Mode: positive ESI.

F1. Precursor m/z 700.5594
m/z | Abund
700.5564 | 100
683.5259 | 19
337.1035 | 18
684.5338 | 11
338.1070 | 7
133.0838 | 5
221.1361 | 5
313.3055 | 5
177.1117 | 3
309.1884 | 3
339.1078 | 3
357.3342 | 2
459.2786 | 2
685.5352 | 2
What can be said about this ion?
C36H78NO11+; most likely C36H74O11 as [M+NH4]+. No structure assigned. Estimated probability 0.85. RT 7.9 min.
Peak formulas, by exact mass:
  m/z 700.5564 C36H78NO11+ (precursor)
  m/z 683.5259 C36H75O11+ (NH3 lost)
  m/z 459.2786 C20H43O11+
  m/z 357.3342 C22H45O3+
  m/z 313.3055 C20H41O2+
  m/z 309.1884 C14H29O7+
  m/z 221.1361 C10H21O5+
  m/z 177.1117 C8H17O4+
  m/z 133.0838 C6H13O3+
Chance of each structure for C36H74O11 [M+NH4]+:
  CCCCCCCCCCCCCCCCOCCOCCOCCOCCOCCOCCOCCOCCOCCOCCO (48%)
  other (52%)

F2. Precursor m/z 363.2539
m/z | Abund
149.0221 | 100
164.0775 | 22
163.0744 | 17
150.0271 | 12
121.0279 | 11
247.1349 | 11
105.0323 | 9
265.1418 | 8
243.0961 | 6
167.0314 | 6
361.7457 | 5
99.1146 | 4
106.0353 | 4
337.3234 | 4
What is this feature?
Tentatively Diheptyl phthalate, CCCCCCCOC(=O)c1ccccc1C(=O)OCCCCCCC or a related isomer (C22H34O4, [M+H]+). Likely class: Benzene and substituted derivatives. Estimated probability 0.53. RT 7.9 min.
Peak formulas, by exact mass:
  m/z 265.1418 C15H21O4+ (C7H14 lost)
  m/z 167.0314 C8H7O4+
  m/z 163.0744 C10H11O2+
  m/z 149.0221 C8H5O3+
  m/z 121.0279 C7H5O2+
  m/z 105.0323 C7H5O+
  m/z 99.1146 C7H15+
Chance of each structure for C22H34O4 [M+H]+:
  diheptyl benzene-1,4-dicarboxylate, CCCCCCCOC(=O)c1ccc(C(=O)OCCCCCCC)cc1 (9%)
  bis(5-methylhexyl) benzene-1,4-dicarboxylate, CC(C)CCCCOC(=O)c1ccc(C(=O)OCCCCC(C)C)cc1 (5%)
  Diheptyl phthalate, CCCCCCCOC(=O)c1ccccc1C(=O)OCCCCCCC (5%)
  bis(2,4-dimethylpentan-3-yl) benzene-1,4-dicarboxylate, CC(C)C(OC(=O)c1ccc(C(=O)OC(C(C)C)C(C)C)cc1)C(C)C (5%)
  bis(2-methylhexyl) benzene-1,4-dicarboxylate, CCCCC(C)COC(=O)c1ccc(C(=O)OCC(C)CCCC)cc1 (3%)
  other (73%)

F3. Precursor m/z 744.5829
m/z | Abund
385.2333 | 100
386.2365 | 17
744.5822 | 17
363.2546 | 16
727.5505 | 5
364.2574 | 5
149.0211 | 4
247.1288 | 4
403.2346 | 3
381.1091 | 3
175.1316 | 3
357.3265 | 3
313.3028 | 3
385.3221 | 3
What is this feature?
C38H82NO12+; most likely C38H78O12 as [M+NH4]+. No structure assigned. Likely class: Organooxygen compounds. This scan alone may not settle the call. Estimated probability 0.82. RT 7.9 min.
Peak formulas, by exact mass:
  m/z 744.5822 C38H82NO12+ (precursor)
  m/z 727.5505 C38H79O12+ (NH3 lost)
  m/z 385.2333 C24H33O4+
  m/z 149.0211 C8H5O3+
Chance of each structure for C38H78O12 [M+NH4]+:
  CCCCCCCCCCCCCCCCOCCOCCOCCOCCOCCOCCOCCOCCOCCOCCOCCO (39%)
  other (61%)

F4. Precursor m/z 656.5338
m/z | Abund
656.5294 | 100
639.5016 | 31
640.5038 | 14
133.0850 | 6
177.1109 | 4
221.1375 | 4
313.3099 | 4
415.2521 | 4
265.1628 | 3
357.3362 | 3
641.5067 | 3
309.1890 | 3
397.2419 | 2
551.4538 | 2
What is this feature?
C34H74NO10+; most likely C34H70O10 as [M+NH4]+. No structure assigned. Likely class: Organooxygen compounds. Estimated probability 0.81. RT 7.9 min.
Peak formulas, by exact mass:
  m/z 656.5294 C34H74NO10+ (precursor)
  m/z 639.5016 C34H71O10+ (NH3 lost)
  m/z 551.4538 C30H63O8+
  m/z 415.2521 C18H39O10+
  m/z 357.3362 C22H45O3+
  m/z 313.3099 C20H41O2+
  m/z 309.1890 C14H29O7+
  m/z 265.1628 C12H25O6+
Chance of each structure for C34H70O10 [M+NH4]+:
  CCCCCCCCCCCCCCCCOCCOCCOCCOCCOCCOCCOCCOCCOCCO (51%)
  other (49%)

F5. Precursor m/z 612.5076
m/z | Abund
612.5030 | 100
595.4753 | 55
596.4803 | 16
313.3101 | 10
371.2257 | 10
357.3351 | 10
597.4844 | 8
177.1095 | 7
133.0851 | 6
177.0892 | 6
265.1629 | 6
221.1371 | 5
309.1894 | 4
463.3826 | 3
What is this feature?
Tentatively CCCCCCCCCCCCCCCCOCCOCCOCCOCCOCCOCCOCCOCCO or a related isomer (C32H66O9, [M+NH4]+). Estimated probability 0.55. RT 7.9 min.
Peak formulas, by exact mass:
  m/z 612.5030 C32H70NO9+ (precursor)
  m/z 595.4753 C32H67O9+ (NH3 lost)
  m/z 371.2257 C16H35O9+
  m/z 313.3101 C20H41O2+
  m/z 309.1894 C14H29O7+
  m/z 265.1629 C12H25O6+
Chance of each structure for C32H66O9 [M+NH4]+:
  CCCCCCCCCCCCCCCCOCCOCCOCCOCCOCCOCCOCCOCCO (55%)
  other (45%)

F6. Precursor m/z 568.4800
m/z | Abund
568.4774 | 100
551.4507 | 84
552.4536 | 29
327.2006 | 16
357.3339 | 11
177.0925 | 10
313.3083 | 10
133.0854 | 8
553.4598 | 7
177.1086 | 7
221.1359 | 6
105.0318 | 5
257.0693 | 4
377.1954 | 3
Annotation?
Tentatively CCCCCCCCCCCCCCCCOCCOCCOCCOCCOCCOCCOCCO or a related isomer (C30H62O8, [M+NH4]+). Likely class: Organooxygen compounds. Estimated probability 0.50. RT 8.0 min.
Peak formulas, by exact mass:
  m/z 568.4774 C30H66NO8+ (precursor)
  m/z 551.4507 C30H63O8+ (NH3 lost)
  m/z 327.2006 C14H31O8+
  m/z 105.0318 C7H5O+
Chance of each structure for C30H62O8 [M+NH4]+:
  CCCCCCCCCCCCCCCCOCCOCCOCCOCCOCCOCCOCCO (50%)
  CCCCCCCCC(CCCCCC)COCCOCCOCCOCCOCCOCCOCCO (4%)
  other (46%)

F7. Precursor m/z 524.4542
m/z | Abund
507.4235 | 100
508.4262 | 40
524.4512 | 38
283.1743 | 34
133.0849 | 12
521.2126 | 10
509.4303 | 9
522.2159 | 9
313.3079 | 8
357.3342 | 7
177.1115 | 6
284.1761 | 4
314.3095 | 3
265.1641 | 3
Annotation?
Tentatively CCCCCCCCCCCCCCCCOCCOCCOCCOCCOCCOCCO or a related isomer (C28H58O7, [M+NH4]+). Estimated probability 0.51. RT 8.0 min.
Peak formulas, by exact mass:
  m/z 524.4512 C28H62NO7+ (precursor)
  m/z 507.4235 C28H59O7+ (NH3 lost)
  m/z 283.1743 C12H27O7+
Chance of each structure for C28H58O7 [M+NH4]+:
  CCCCCCCCCCCCCCCCOCCOCCOCCOCCOCCOCCO (51%)
  other (49%)

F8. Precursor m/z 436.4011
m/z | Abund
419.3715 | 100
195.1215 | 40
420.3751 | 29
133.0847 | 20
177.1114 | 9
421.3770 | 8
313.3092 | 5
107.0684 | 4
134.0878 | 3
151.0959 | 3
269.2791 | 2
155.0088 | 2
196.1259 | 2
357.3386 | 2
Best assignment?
Tentatively 2-[2-[2-(2-hexadecoxyethoxy)ethoxy]ethoxy]ethanol, CCCCCCCCCCCCCCCCOCCOCCOCCOCCO or a related isomer (C24H50O5, [M+NH4]+). Likely class: Organooxygen compounds. Estimated probability 0.54. RT 8.0 min.
Peak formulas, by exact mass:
  m/z 419.3715 C24H51O5+ (NH3 lost)
  m/z 195.1215 C8H19O5+
Chance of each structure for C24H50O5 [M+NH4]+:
  2-[2-[2-(2-hexadecoxyethoxy)ethoxy]ethoxy]ethanol, CCCCCCCCCCCCCCCCOCCOCCOCCOCCO (54%)
  other (46%)

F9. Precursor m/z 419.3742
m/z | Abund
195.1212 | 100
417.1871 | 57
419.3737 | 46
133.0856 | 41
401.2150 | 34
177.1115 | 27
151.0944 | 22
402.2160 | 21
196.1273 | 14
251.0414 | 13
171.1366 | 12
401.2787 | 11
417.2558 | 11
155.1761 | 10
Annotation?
Ion formula probably C24H51O5+. Estimated probability 0.68. RT 8.0 min.
Peak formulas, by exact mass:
  m/z 419.3737 C24H51O5+ (precursor)
  m/z 195.1212 C8H19O5+
  m/z 171.1366 C10H19O2+
  m/z 151.0944 C6H15O4+
Chance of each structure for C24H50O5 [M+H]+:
  2-[2-[2-(2-hexadecoxyethoxy)ethoxy]ethoxy]ethanol, CCCCCCCCCCCCCCCCOCCOCCOCCOCCO (38%)
  2-[2-[2-(2-hexadecan-6-yloxyethoxy)ethoxy]ethoxy]ethanol, CCCCCCCCCCC(CCCCC)OCCOCCOCCOCCO (4%)
  2-[2-[2-(2-hexadecan-5-yloxyethoxy)ethoxy]ethoxy]ethanol, CCCCCCCCCCCC(CCCC)OCCOCCOCCOCCO (4%)
  CCCCCCC(CCC(CC)CCCC)OCCOCCOCCOCCO (3%)
  other (51%)

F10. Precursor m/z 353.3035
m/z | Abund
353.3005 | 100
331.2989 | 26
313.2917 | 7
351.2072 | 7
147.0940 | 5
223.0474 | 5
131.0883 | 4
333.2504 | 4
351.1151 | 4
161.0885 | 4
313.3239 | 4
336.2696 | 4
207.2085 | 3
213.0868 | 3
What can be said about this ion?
Ion formula probably C20H42NaO3+. Another ion of the same compound would help confirm this. RT 8.1 min.

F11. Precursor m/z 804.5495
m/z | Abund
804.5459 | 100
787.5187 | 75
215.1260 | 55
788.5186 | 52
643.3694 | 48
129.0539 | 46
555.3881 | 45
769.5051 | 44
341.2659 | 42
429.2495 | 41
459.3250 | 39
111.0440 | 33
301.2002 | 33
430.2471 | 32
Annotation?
Ion formula probably C42H78NO13+. Estimated probability 0.65. RT 8.1 min.
Peak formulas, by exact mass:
  m/z 804.5459 C42H78NO13+ (precursor)
  m/z 788.5186 C41H74NO13+ (CH4 lost)
  m/z 787.5187 C42H75O13+ (NH3 lost)
  m/z 769.5051 C42H73O12+ (H2O + NH3 lost)
  m/z 555.3881 C31H55O8+
  m/z 459.3250 C25H47O7+
  m/z 341.2659 C20H37O4+
  m/z 301.2002 C16H29O5+
  m/z 215.1260 C11H19O4+
  m/z 129.0539 C6H9O3+
  m/z 111.0440 C6H7O2+

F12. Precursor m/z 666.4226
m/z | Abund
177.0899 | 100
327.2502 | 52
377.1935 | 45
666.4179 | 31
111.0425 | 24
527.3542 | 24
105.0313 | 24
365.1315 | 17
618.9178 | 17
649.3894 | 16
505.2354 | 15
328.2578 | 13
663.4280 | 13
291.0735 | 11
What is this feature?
C36H60NO10+; most likely C36H56O10 as [M+NH4]+. No structure assigned. Estimated probability 0.79. RT 8.1 min.
Peak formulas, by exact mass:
  m/z 666.4179 C36H60NO10+ (precursor)
  m/z 649.3894 C36H57O10+ (NH3 lost)
  m/z 527.3542 C29H51O8+
  m/z 377.1935 C21H29O6+
  m/z 327.2502 C19H35O4+
  m/z 111.0425 C6H7O2+
  m/z 105.0313 C7H5O+

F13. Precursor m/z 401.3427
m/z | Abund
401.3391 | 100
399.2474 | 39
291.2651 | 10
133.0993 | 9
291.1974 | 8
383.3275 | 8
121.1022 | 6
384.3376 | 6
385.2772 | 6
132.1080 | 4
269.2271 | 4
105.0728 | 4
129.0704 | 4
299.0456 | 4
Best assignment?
Ion formula probably C27H45O2+. RT 8.2 min.

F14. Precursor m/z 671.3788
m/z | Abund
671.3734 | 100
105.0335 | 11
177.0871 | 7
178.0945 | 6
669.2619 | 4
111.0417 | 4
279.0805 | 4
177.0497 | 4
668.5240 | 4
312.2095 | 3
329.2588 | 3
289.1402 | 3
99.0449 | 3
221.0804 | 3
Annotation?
Ion formula probably C36H56NaO10+. Another ion of the same compound would help confirm this. RT 8.2 min.

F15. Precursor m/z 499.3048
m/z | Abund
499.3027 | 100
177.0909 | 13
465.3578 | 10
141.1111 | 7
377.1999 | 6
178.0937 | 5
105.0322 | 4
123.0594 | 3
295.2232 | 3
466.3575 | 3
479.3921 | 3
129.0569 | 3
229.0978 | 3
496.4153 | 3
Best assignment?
Ion formula C28H44NaO6+; adduct and structure open. Another ion of the same compound would help confirm this. RT 8.2 min.

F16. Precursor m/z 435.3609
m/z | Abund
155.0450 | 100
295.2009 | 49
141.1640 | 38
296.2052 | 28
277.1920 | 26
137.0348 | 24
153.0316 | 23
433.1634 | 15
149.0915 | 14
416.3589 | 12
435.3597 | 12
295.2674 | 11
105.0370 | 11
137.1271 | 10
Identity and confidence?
Ion formula probably C24H52O4P+. This scan alone may not settle the call. Estimated probability 0.73. RT 8.3 min.
Peak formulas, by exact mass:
  m/z 435.3597 C24H52O4P+ (precursor)
  m/z 295.2009 C14H32O4P+
  m/z 277.1920 C14H30O3P+
  m/z 155.0450 C4H12O4P+
  m/z 141.1640 C10H21+
  m/z 137.0348 C4H10O3P+

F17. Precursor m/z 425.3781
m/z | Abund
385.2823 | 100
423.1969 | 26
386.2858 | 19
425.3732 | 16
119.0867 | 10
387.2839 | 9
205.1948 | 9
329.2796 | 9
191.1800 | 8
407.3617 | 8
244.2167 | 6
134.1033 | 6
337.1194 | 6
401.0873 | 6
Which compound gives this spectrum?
Ion formula probably C30H49O+. This scan alone may not settle the call. Much of the strong signal is not assigned to this ion. RT 8.3 min.

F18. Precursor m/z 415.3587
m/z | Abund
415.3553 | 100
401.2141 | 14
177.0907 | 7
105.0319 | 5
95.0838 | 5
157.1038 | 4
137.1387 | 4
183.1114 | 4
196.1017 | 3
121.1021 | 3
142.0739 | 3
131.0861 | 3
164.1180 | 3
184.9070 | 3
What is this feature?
Ion formula probably C28H47O2+. This scan alone may not settle the call. RT 8.4 min.

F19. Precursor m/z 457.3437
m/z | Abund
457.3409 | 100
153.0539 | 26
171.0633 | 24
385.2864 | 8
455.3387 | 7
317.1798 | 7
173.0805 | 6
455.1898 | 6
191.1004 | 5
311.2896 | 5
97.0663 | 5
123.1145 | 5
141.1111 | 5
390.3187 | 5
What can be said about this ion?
Ion formula probably C24H51NaO4P+. Another ion of the same compound would help confirm this. RT 8.4 min.

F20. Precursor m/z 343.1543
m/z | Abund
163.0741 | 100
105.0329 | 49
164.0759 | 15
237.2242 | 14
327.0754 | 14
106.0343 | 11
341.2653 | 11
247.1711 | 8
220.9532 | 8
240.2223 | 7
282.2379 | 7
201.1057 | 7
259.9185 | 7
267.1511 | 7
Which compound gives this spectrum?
[M+H]+ of C20H22O5; best candidate, uncertain: Di(propylene glycol) dibenzoate, CC(COCC(C)OC(=O)c1ccccc1)OC(=O)c1ccccc1. This scan alone may not settle the call. Estimated probability 0.50. RT 8.4 min.
Peak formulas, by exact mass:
  m/z 163.0741 C10H11O2+
  m/z 105.0329 C7H5O+
Chance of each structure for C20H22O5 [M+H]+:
  Di(propylene glycol) dibenzoate, CC(COCC(C)OC(=O)c1ccccc1)OC(=O)c1ccccc1 (50%)
  2-(2-benzoyloxypropoxy)propyl benzoate, CC(COC(=O)c1ccccc1)OCC(C)OC(=O)c1ccccc1 (5%)
  3-(3-benzoyloxypropoxy)propyl benzoate, O=C(OCCCOCCCOC(=O)c1ccccc1)c1ccccc1 (3%)
  other (42%)

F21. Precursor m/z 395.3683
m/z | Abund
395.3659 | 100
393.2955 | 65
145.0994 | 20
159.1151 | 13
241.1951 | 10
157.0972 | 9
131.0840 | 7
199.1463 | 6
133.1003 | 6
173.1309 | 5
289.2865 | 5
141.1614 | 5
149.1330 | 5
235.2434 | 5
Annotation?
Ion formula probably C29H47+. This scan alone may not settle the call. RT 8.4 min.

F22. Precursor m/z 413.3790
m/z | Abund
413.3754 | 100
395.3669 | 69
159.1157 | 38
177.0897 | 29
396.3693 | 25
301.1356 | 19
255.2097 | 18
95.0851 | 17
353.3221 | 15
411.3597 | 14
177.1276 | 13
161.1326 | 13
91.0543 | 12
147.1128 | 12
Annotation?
Ion formula probably C29H49O+. Estimated probability 0.87. RT 8.4 min.
Peak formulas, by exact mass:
  m/z 413.3754 C29H49O+ (precursor)
  m/z 395.3669 C29H47+ (H2O lost)
  m/z 353.3221 C26H41+ (C3H8O lost)
  m/z 255.2097 C19H27+
  m/z 177.1276 C12H17O+
  m/z 161.1326 C12H17+
  m/z 159.1157 C12H15+
  m/z 95.0851 C7H11+
  m/z 91.0543 C7H7+

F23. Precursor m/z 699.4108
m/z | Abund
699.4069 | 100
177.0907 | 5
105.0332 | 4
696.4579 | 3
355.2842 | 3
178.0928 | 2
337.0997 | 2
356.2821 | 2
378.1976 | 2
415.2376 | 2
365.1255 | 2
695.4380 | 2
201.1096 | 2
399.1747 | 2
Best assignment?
Ion formula probably C38H60NaO10+. Another ion of the same compound would help confirm this. Estimated probability 0.73. RT 8.5 min.
Peak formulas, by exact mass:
  m/z 699.4069 C38H60NaO10+ (precursor)
  m/z 355.2842 C21H39O4+
  m/z 105.0332 C7H5O+

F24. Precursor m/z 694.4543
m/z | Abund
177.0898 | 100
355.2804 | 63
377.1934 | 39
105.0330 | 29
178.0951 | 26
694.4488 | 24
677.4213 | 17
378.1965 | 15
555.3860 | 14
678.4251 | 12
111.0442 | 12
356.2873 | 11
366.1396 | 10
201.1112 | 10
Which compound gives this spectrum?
C38H64NO10+; most likely C38H60O10 as [M+NH4]+. No structure assigned. Estimated probability 0.72. RT 8.5 min.
Peak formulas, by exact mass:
  m/z 694.4488 C38H64NO10+ (precursor)
  m/z 678.4251 C37H60NO10+ (CH4 lost)
  m/z 677.4213 C38H61O10+ (NH3 lost)
  m/z 555.3860 C31H55O8+
  m/z 377.1934 C21H29O6+
  m/z 366.1396 C14H24NO10+
  m/z 355.2804 C21H39O4+
  m/z 201.1112 C10H17O4+
  m/z 111.0442 C6H7O2+
  m/z 105.0330 C7H5O+

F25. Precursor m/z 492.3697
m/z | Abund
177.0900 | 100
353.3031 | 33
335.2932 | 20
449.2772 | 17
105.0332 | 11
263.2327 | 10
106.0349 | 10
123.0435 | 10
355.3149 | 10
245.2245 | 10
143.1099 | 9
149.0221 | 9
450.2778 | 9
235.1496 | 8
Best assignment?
Ion formula probably C29H50NO5+. Estimated probability 0.59. RT 8.5 min.
Peak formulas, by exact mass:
  m/z 355.3149 C22H43O3+
  m/z 353.3031 C22H41O3+
  m/z 335.2932 C22H39O2+
  m/z 263.2327 C18H31O+
  m/z 245.2245 C18H29+
  m/z 235.1496 C18H19+
  m/z 149.0221 C8H5O3+
  m/z 123.0435 C7H7O2+
  m/z 105.0332 C7H5O+

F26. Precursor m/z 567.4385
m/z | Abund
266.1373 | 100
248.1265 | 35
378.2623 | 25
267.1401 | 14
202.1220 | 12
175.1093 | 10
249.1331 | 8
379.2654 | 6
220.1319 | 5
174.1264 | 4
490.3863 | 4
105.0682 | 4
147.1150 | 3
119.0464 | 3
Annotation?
Ion formula probably C32H59N2O6+. This scan alone may not settle the call. Estimated probability 0.69. RT 8.5 min.
Peak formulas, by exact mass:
  m/z 378.2623 C22H36NO4+
  m/z 266.1373 C14H20NO4+
  m/z 249.1331 C11H21O6+
  m/z 248.1265 C14H18NO3+
  m/z 220.1319 C13H18NO2+
  m/z 202.1220 C13H16NO+
  m/z 175.1093 C12H15O+

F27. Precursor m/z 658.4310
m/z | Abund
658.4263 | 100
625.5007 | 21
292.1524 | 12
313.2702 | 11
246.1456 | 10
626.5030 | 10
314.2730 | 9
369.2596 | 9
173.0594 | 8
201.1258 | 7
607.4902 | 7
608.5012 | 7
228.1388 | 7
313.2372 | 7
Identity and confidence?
Ion formula probably C36H61NNaO8+. Another ion of the same compound would help confirm this. Estimated probability 0.62. RT 8.5 min.
Peak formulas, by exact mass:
  m/z 658.4263 C36H61NNaO8+ (precursor)
  m/z 313.2702 C19H37O3+
  m/z 313.2372 C18H33O4+
  m/z 228.1388 C15H18NO+
  m/z 173.0594 C11H9O2+

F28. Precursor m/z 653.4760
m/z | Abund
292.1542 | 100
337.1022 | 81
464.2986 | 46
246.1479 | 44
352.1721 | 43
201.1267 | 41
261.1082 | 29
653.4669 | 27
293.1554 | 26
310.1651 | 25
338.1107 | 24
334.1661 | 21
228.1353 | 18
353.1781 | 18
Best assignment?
Ion formula probably C36H65N2O8+. This scan alone may not settle the call. Estimated probability 0.70. RT 8.5 min.
Peak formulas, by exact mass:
  m/z 653.4669 C36H65N2O8+ (precursor)
  m/z 464.2986 C26H42NO6+
  m/z 352.1721 C18H26NO6+
  m/z 310.1651 C16H24NO5+
  m/z 292.1542 C16H22NO4+
  m/z 246.1479 C15H20NO2+
  m/z 228.1353 C15H18NO+
  m/z 201.1267 C14H17O+

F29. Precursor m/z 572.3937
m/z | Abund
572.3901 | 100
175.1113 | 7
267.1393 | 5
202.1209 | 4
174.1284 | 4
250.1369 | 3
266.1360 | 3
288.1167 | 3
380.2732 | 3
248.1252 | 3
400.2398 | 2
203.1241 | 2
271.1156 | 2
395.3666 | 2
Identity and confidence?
Ion formula probably C32H55NNaO6+. Another ion of the same compound would help confirm this. Estimated probability 0.60. RT 8.6 min.
Peak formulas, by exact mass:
  m/z 572.3901 C32H55NNaO6+ (precursor)
  m/z 400.2398 C22H35NNaO4+
  m/z 288.1167 C14H19NNaO4+
  m/z 267.1393 C18H19O2+
  m/z 175.1113 C12H15O+
  m/z 174.1284 C12H16N+

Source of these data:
Organism: Homo sapiens
Acquired on: maXis
Run details: material: skin swab
Project: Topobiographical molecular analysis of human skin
